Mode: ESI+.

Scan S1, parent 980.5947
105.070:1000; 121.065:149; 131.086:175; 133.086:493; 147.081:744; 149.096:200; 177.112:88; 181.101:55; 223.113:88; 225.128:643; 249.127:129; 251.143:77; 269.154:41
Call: By mass alone: 149.096 C10H13O+, 133.086 C6H13O3+, 131.086 C10H11+, 121.065 C8H9O+, 105.070 C8H9+. Possible markers: 133.086 (polyethylene glycol unit). tR 12.4 min.

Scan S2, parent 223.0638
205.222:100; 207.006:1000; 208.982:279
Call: Likely siloxane background ion. This scan alone may not settle the call. Confidence 0.93. tR 11.3 min.

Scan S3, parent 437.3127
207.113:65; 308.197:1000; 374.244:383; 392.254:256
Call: Precursor loses C2H7N to 392.254. Ranked ion formulas (unconfirmed): C23H41N4O4+ 0.27. tR 11.6 min.

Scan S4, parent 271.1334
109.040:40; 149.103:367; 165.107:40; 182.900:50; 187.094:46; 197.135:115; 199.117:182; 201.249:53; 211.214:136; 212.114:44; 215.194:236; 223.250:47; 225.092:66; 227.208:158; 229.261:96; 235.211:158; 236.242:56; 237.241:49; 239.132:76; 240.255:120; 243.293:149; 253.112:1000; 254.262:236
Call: Composition C17H19O3+; not identified further. This scan alone may not settle the call. Some main peaks are unassigned, so the spectrum may be mixed. tR 11.5 min.

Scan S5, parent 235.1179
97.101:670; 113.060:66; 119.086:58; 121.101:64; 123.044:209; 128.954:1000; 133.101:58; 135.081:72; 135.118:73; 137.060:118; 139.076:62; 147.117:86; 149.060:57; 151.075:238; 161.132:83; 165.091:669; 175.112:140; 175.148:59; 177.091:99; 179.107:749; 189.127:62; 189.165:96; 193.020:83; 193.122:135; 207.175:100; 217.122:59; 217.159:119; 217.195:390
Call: By mass alone: 161.132 C12H17+, 113.060 C6H9O2+, 97.101 C7H13+. tR 11.9 min.

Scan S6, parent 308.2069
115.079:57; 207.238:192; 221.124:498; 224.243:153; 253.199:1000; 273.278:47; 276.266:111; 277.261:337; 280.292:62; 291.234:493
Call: Ion formula probably C14H30NO6+. This ion alone may not settle the call. tR 11.8 min.

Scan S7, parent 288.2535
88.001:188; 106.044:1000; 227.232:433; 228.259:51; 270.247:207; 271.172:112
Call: Ion formula probably C16H34NO3+. Some main peaks are unassigned, so the spectrum may be mixed. tR 11.6 min.

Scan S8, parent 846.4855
101.059:52 C5H9O2+; 111.044:196 C6H7O2+; 129.055:236 C6H9O3+; 183.102:311 C10H15O3+; 201.113:1000 C10H17O4+; 255.159:206 C14H23O4+; 311.148:101 C16H23O6+; 329.159:189 C16H25O7+; 383.207:118 C20H31O7+; 401.217:552 C20H33O8+; 511.251:65 C26H39O10+; 529.268:63; 583.308:42 C30H47O11+; 601.320:112 C30H49O12+; 801.425:57 C40H65O16+ (C2H7N lost); 846.488:170 C42H72NO16+ (precursor)
Call: Ion formula probably C42H72NO16+. Confidence 0.75. tR 11.3 min.

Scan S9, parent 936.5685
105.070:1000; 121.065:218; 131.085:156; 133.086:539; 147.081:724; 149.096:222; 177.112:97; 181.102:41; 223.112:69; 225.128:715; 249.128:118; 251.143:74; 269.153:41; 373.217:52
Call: By mass alone: 149.096 C10H13O+, 133.086 C6H13O3+, 131.085 C10H11+, 121.065 C8H9O+, 105.070 C8H9+. Possible markers: 133.086 (polyethylene glycol unit). tR 12.4 min.

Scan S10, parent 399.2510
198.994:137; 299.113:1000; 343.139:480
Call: Ion formula probably C18H40O7P+. Some main peaks are unassigned, so the spectrum may be mixed. tR 12.5 min.

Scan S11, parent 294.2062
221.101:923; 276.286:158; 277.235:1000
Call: Composition C17H28NO3+; not identified further. Some main peaks are unassigned, so the spectrum may be mixed. tR 11.9 min.

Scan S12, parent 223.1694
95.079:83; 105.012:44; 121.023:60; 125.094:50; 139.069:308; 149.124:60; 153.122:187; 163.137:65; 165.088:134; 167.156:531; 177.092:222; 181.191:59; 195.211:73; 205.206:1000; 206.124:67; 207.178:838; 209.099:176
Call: Ion formula probably C14H23O2+. This scan alone may not settle the call. Some main peaks are unassigned, so the spectrum may be mixed. tR 12.3 min.

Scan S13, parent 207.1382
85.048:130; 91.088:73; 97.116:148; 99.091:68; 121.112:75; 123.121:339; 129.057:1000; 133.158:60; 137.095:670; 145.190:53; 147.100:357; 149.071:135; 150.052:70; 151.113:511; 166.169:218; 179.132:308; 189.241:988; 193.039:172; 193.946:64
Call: Composition C13H19O2+; not identified further. This scan alone may not settle the call. Some main peaks are unassigned, so the spectrum may be mixed. tR 11.5 min.

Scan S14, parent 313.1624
113.057:638 C4H10NaO2+; 149.060:86 C9H9O2+ (C5H17NaO4 lost); 201.037:1000 C6H10NaO6+ (C8H16 lost); 213.110:368 C9H18NaO4+ (C5H8O2 lost); 257.100:447 C10H18NaO6+ (C4H8 lost)
Call: Likely formula C14H26O6 ([M+Na]+, ion C14H26NaO6+). Confidence 0.74. tR 12.0 min.
Possible structures for C14H26O6 [M+Na]+ (probability): 0.14 CC(C)(C)OC(=O)OCCCCOC(=O)OC(C)(C)C (in silico); 0.86 something else

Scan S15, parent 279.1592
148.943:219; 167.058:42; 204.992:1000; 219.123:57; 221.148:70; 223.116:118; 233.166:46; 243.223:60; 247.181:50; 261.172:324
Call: Composition C16H23O4+; not identified further. This scan alone may not settle the call. Some main peaks are unassigned, so the spectrum may be mixed. tR 12.1 min.

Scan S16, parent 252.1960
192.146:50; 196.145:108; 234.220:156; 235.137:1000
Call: Ion formula probably C15H26NO2+. This scan alone may not settle the call. Some main peaks are unassigned, so the spectrum may be mixed. tR 12.4 min.

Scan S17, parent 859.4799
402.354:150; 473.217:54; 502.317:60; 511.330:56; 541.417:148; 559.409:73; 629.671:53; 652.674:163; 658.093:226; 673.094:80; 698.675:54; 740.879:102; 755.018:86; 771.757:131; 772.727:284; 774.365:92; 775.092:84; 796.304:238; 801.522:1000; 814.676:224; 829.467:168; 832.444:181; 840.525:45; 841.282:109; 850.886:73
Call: Ion formula probably C42H71N2O16+. This ion alone may not settle the call. Some main peaks are unassigned, so the spectrum may be mixed. tR 11.2 min.

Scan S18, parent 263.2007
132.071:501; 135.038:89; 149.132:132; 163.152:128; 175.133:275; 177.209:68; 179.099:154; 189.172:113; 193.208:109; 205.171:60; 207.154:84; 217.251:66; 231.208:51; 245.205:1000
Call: Ion formula probably C17H27O2+. This scan alone may not settle the call. Some main peaks are unassigned, so the spectrum may be mixed. tR 11.7 min.

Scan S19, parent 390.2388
223.033:61; 306.172:1000 C20H22N2O+•; 307.163:223; 362.353:79; 372.299:98
Call: Likely formula C21H31N3O4 ([M+H]+, ion C21H32N3O4+). This scan alone may not settle the call. Confidence 0.71. tR 11.6 min.

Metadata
Organism or sample type: Homo sapiens
MS platform: LTQ Orbitrap Velos
Study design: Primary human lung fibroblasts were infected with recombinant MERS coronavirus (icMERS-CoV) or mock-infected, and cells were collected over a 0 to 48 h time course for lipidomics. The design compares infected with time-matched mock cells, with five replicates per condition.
Time: 48 h
Method: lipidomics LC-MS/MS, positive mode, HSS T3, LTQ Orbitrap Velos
Material: primary lung fibroblasts
Treatment: icMERS-CoV infection
Dataset: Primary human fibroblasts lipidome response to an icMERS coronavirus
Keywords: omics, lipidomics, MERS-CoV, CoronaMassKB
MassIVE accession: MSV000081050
